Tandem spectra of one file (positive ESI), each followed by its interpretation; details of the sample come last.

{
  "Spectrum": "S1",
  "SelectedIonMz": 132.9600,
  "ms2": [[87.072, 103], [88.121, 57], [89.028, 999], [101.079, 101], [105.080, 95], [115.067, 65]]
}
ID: Likely inorganic or metal-containing ion. This scan alone may not settle the call. Retention time: 45 s.

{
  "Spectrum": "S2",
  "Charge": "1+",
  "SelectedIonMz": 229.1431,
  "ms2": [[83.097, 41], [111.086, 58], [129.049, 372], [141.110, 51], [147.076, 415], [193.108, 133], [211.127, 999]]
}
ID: Ion formula probably C12H21O4+. This scan alone may not settle the call. Much of the strong signal is not assigned to this ion. Retention time: 43 s.

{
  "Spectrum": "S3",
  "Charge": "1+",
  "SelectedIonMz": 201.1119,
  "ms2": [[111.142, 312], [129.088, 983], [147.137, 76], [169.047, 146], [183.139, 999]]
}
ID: Ion formula probably C10H17O4+. This scan alone may not settle the call. Much of the strong signal is not assigned to this ion. Retention time: 44 s.

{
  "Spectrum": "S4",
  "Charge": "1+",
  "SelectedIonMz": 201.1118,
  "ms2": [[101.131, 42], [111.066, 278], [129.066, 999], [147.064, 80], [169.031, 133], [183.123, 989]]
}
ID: Ion formula probably C10H17O4+. This scan alone may not settle the call. Much of the strong signal is not assigned to this ion. Retention time: 41 s.

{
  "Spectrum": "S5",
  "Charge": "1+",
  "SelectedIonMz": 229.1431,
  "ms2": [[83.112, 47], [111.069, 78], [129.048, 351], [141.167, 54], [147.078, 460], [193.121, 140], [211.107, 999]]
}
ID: Ion formula probably C12H21O4+. This scan alone may not settle the call. Much of the strong signal is not assigned to this ion. Retention time: 42 s.

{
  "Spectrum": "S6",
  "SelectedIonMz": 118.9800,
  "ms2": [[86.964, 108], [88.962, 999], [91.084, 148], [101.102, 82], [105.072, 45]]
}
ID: Likely inorganic or metal-containing ion. This scan alone may not settle the call. Retention time: 42 s.

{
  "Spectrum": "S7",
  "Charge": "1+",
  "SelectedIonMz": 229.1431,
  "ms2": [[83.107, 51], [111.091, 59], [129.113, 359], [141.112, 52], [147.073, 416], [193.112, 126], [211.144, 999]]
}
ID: Ion formula probably C12H21O4+. This scan alone may not settle the call. Much of the strong signal is not assigned to this ion. Retention time: 44 s.

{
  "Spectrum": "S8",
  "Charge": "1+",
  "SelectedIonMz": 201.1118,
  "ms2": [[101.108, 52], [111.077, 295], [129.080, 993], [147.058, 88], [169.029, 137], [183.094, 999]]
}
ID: Ion formula probably C10H17O4+. This scan alone may not settle the call. Much of the strong signal is not assigned to this ion. Retention time: 43 s.

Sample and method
Acquired on: LTQ Orbitrap Velos (Thermo Scientific)
Preparation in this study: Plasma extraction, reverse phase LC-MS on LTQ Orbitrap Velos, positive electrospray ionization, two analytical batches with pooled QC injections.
Run type: pooled QC
Data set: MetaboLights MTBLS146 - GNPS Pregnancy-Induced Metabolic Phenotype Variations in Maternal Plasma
Keywords: Homo sapiens
Accession: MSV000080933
